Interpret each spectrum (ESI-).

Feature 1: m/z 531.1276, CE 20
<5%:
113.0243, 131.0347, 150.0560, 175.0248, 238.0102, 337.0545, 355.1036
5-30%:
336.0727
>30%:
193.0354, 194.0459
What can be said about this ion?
Formula candidates: C24H23N2O12-, score 0.16. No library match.

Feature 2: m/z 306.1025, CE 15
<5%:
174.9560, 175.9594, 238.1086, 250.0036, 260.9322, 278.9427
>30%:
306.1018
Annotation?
Composition C12H20NO6S-; not identified further. This scan alone may not settle the call.

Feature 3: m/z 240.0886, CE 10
<5%:
96.0453 [C5H6NO- (piece *NCc1ccco1)], 150.0559, 160.0402, 166.0870, 182.9304, 210.0772 [C10H12NO4-]
5-30%:
178.0873 [C10H12NO2-], 196.0979 [C10H14NO3-], 222.0773 [C11H12NO4-]
>30%:
194.0459 [C9H8NO4-], 240.0878 [C11H14NO5- (precursor)]
Identity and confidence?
Likely O=C(O)CCCC(NCc1ccco1)C(=O)O (C11H15NO5, [M-H]-).
Ranked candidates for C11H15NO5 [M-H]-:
O=C(O)CCCC(NCc1ccco1)C(=O)O 80%
other 20%

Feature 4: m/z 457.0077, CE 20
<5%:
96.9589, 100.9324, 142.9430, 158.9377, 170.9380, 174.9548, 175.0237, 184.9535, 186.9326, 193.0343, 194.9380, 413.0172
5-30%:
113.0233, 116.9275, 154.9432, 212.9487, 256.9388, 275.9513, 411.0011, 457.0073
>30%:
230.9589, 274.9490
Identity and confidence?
Reads as inorganic or metal-containing ion.

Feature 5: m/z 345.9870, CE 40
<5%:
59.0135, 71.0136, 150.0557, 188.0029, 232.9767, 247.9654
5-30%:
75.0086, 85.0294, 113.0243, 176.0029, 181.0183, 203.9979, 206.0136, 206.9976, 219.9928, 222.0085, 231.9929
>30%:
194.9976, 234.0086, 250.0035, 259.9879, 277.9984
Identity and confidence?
Low-mass fragments fit 113.0243 C5H5O3-, 85.0294 C4H5O2-, 75.0086 C2H3O3-. Formula candidates: C11H8NO10S-, score 0.16. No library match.

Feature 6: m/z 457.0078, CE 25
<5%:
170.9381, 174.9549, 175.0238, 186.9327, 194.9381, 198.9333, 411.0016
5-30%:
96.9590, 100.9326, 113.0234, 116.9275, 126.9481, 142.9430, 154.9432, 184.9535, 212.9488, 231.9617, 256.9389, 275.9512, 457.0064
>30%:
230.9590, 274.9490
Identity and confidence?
Reads as inorganic or metal-containing ion.

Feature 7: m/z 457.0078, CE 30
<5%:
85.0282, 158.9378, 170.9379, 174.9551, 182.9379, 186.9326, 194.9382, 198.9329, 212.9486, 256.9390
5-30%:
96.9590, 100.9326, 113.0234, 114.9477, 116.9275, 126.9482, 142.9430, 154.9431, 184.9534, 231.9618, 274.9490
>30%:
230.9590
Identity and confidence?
Reads as inorganic or metal-containing ion.

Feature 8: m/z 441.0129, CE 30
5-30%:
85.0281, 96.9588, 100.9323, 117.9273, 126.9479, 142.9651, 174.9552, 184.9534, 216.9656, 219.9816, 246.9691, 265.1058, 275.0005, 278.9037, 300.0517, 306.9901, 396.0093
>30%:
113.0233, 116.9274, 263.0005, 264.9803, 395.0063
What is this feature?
Neutral losses: CH2O2 to 395.0063, C6H8O6 to 264.9803. No confident formula. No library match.

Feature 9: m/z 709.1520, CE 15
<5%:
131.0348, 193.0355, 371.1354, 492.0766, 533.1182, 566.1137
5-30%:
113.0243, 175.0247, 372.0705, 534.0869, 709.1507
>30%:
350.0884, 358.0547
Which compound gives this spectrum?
Low-mass fragments fit 113.0243 C5H5O3-. Formula candidates: C24H37O22S-, score 0.12. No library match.

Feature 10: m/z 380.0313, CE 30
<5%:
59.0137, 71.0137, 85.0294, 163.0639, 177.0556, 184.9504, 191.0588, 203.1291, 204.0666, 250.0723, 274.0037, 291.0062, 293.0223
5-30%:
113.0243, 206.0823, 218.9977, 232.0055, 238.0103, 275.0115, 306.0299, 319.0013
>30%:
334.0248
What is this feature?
Neutral losses: CH2O2 to 334.0248, C2H2O3 to 306.0299. Low-mass fragments fit 113.0243 C5H5O3-. No confident formula. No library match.

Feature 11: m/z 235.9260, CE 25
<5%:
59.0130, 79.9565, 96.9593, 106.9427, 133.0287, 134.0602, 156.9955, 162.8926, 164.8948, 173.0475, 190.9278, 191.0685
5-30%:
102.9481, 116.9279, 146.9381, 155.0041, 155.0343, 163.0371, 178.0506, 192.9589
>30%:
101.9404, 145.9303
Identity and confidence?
Reads as inorganic or metal-containing ion.

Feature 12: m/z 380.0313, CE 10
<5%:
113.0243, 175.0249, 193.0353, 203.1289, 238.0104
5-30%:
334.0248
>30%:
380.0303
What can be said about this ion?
Neutral losses: CH2O2 to 334.0248. Low-mass fragments fit 113.0243 C5H5O3-. Formula candidates: C15H11ClN3O7-, score 0.10. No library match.

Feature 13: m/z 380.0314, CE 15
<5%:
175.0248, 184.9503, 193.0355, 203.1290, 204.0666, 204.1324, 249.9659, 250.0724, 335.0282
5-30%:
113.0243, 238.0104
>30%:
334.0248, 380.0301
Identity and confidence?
Neutral losses: CH2O2 to 334.0248. Low-mass fragments fit 113.0243 C5H5O3-. No confident formula. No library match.

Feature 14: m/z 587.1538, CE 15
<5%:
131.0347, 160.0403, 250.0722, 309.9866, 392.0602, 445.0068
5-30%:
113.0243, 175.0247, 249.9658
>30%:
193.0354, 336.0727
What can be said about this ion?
Low-mass fragments fit 113.0243 C5H5O3-. Formula candidates: C24H31N2O13S-, score 0.09. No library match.

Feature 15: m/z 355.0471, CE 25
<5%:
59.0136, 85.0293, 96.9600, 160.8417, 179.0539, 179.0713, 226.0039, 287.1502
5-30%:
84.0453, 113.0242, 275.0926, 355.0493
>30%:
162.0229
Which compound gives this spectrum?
Low-mass fragments fit 113.0242 C5H5O3-, 84.0453 C4H6NO-. No confident formula. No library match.

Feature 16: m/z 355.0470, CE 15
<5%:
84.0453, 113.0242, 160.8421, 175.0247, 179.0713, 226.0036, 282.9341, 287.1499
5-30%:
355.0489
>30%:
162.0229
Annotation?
Formula candidates: C10H17N2O8P2-, score 0.33. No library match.

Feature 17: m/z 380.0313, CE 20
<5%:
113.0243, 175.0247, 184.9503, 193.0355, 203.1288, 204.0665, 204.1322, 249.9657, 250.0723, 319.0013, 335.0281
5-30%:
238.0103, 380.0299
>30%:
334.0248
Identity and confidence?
Neutral losses: CH2O2 to 334.0248. No confident formula. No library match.

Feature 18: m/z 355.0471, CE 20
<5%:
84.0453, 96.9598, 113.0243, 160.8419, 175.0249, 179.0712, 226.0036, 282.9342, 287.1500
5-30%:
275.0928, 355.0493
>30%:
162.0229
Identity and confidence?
Formula candidates: C10H17N2O8P2-, score 0.46. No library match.

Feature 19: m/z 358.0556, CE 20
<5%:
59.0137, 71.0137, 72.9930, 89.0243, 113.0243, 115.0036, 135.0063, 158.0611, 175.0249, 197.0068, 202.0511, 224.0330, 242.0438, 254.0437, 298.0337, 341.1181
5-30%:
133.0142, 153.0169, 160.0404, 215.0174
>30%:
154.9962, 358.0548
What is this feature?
Low-mass fragments fit 113.0243 C5H5O3-, 72.9930 C2HO3-. Formula candidates: C13H16N3O5S2-, score 0.14. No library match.

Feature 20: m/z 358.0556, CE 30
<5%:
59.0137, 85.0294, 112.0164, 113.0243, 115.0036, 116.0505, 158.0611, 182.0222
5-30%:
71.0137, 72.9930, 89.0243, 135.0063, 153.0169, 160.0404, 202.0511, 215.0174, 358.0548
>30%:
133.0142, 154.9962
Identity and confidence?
Low-mass fragments fit 89.0243 C3H5O3-, 72.9930 C2HO3-, 71.0137 C3H3O2-. No confident formula. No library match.

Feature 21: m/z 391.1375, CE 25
<5%:
98.9954, 113.0237 [C5H5O3-], 114.0189, 175.0241, 193.0347, 215.0918, 245.0875, 342.1032, 360.1139, 373.1263 [C16H17N6O5-]
5-30%:
217.0926, 298.0942 [C14H12N5O3-], 315.1208 [C14H15N6O3-], 341.1001 [C15H13N6O4-], 359.1107 [C15H15N6O5-]
>30%:
216.0885, 244.0836, 391.1369 [C16H19N6O6- (precursor)]
Best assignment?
Likely COC(=O)NC(C(=O)OC)C(O)Cc1c(C)nc2n(C)c3nc[nH]c3c(=O)n12 (C16H20N6O6, [M-H]-). Likely class: Carboxylic acids and derivatives.
Ranked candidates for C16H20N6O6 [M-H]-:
COC(=O)NC(C(=O)OC)C(O)Cc1c(C)nc2n(C)c3nc[nH]c3c(=O)n12 74%
other 26%

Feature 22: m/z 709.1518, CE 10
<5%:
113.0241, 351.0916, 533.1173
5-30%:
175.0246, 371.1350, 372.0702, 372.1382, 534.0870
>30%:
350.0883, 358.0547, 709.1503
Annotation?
Formula candidates: C24H37O22S-, score 0.12. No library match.

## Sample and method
Source given for the study: Homo sapiens
Study: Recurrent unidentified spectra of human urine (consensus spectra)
